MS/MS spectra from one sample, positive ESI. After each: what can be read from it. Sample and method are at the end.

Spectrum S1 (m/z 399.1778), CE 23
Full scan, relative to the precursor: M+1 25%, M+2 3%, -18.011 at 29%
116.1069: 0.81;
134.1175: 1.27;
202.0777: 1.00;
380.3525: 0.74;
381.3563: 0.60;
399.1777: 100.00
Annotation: Tentative composition C21H28NaO6+. Another ion of the same compound would help confirm this. tR 15.3 min.

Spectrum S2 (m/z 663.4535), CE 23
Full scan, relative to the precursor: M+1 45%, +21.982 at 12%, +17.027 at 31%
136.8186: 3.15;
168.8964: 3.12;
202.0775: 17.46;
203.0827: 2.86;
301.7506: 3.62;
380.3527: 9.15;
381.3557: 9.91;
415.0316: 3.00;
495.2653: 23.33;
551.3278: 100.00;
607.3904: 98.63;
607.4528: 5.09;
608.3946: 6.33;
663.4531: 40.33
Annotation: Likely Tris(2,4-di-tert-butylphenyl)phosphate, CC(C)(C)c1ccc(OP(=O)(Oc2ccc(C(C)(C)C)cc2C(C)(C)C)Oc2ccc(C(C)(C)C)cc2C(C)(C)C)c(C(C)(C)C)c1 (C42H63O4P, [M+H]+). Confidence 0.77. tR 15.3 min.
Annotated peaks: 202.0775: C16H10+•; 495.2653: C30H40O4P+; 551.3278: C34H48O4P+; 607.3904: C38H56O4P+; 663.4531: precursor
Possible structures for C42H63O4P [M+H]+ (probability): 0.77 Tris(2,4-di-tert-butylphenyl)phosphate, CC(C)(C)c1ccc(OP(=O)(Oc2ccc(C(C)(C)C)cc2C(C)(C)C)Oc2ccc(C(C)(C)C)cc2C(C)(C)C)c(C(C)(C)C)c1; 0.23 not listed

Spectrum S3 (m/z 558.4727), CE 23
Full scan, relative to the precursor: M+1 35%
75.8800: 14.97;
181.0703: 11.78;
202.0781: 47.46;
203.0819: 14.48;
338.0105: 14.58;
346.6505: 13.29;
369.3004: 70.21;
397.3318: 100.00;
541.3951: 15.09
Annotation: Likely formula C32H60O6 ([M+NH4]+, ion C32H64NO6+). Confidence 0.96. tR 15.3 min.
Annotated peaks: 181.0703: C6H13O6+; 369.3004: C22H41O4+; 397.3318: C24H45O4+
Possible structures for C32H60O6 [M+NH4]+ (probability): 0.08 2,2-bis(octanoyloxymethyl)butyl decanoate, CCCCCCCCCC(=O)OCC(CC)(COC(=O)CCCCCCC)COC(=O)CCCCCCC; 0.92 not listed

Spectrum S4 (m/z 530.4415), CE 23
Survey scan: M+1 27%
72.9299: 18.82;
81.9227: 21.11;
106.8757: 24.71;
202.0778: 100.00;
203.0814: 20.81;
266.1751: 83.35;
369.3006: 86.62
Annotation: Tentative composition C30H60NO6+. tR 15.3 min.

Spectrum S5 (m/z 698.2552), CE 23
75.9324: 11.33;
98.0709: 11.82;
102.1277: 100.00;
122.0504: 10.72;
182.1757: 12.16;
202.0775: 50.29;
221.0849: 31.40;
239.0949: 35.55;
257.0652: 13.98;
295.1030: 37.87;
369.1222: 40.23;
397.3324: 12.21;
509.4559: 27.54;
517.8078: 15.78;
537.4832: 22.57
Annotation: No annotation. The spectrum may be mixed. tR 15.3 min.

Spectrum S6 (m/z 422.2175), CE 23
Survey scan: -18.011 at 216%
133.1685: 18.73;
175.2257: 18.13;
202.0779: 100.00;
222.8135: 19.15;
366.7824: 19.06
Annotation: Tentative composition C22H32NO7+. Another ion of the same compound would help confirm this. Confidence 0.60. tR 15.3 min.
Annotated peaks: 202.0779: C16H10+•

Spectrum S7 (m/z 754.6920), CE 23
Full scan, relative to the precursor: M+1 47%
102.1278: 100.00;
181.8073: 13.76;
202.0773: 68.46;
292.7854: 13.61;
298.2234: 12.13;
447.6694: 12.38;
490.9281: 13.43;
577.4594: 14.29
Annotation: Tentative composition C46H92NO6+. tR 15.3 min.

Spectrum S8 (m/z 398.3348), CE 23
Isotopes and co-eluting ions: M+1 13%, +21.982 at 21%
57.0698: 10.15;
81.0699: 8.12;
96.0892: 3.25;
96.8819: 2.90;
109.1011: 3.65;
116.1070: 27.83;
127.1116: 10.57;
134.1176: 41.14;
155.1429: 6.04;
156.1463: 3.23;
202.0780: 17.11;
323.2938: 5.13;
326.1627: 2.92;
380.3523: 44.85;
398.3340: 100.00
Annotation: The ion is C24H45O4+. The selected precursor is its M+1 isotope peak. tR 15.3 min.

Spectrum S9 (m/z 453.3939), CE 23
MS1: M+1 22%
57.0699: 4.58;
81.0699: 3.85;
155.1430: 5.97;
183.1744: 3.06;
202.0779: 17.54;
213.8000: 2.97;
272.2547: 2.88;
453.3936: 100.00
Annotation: Tentative composition C28H53O4+. tR 15.3 min.

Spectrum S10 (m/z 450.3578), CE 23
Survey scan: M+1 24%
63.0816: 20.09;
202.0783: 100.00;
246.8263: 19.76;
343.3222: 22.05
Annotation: Tentative composition C27H48NO4+. tR 15.3 min.

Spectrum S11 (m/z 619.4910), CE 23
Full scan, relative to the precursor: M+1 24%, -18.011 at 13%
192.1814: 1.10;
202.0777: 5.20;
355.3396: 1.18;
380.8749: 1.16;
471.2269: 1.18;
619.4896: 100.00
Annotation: Tentative composition C36H68NaO6+. This scan alone may not settle the call. tR 15.3 min.

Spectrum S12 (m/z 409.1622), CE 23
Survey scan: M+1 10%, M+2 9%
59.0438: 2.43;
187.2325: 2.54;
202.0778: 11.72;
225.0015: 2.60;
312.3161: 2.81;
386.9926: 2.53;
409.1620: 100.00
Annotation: Tentative composition C22H26NaO6+. Another ion of the same compound would help confirm this. tR 15.3 min.

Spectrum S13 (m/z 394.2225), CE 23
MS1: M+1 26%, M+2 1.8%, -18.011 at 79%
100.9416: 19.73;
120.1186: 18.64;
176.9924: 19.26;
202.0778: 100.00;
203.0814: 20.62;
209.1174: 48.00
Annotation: [M+NH4]+ of C21H28O6; a weak lead is Bisphenol A bis(2,3-dihydroxypropyl) ether, CC(C)(c1ccc(OCC(O)CO)cc1)c1ccc(OCC(O)CO)cc1 or something close to it. This scan alone may not settle the call. Confidence 0.51. tR 15.3 min.
Annotated peaks: 202.0778: C16H10+•; 209.1174: C12H17O3+
Possible structures for C21H28O6 [M+NH4]+ (probability): 0.30 Bisphenol A bis(2,3-dihydroxypropyl) ether, CC(C)(c1ccc(OCC(O)CO)cc1)c1ccc(OCC(O)CO)cc1; 0.70 not listed

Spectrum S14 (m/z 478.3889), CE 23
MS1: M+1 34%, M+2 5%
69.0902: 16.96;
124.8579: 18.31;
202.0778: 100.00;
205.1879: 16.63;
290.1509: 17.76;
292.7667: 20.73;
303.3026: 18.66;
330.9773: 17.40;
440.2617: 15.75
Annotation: Tentative composition C29H52NO4+. This scan alone may not settle the call. Much of the strong signal is not assigned to this ion. tR 15.3 min.

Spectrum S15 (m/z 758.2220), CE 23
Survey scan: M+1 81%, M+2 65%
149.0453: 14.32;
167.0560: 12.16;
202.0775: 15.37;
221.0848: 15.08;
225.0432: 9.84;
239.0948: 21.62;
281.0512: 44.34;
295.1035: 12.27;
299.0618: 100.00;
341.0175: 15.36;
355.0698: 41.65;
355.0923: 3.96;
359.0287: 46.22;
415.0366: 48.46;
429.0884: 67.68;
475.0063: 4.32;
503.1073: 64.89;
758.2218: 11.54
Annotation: Unknown. tR 15.3 min.

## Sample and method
Source: Homo sapiens
MS platform: Thermo Orbitrap Exploris 240
Sample metadata: treatment: HCMV infection (TB40/E-GFP); time: 48 hours post infection; strain: HFF-hTERT fibroblasts; material: cultured fibroblast cells; sample source: Primary human fibroblast cells (HFF)
Project: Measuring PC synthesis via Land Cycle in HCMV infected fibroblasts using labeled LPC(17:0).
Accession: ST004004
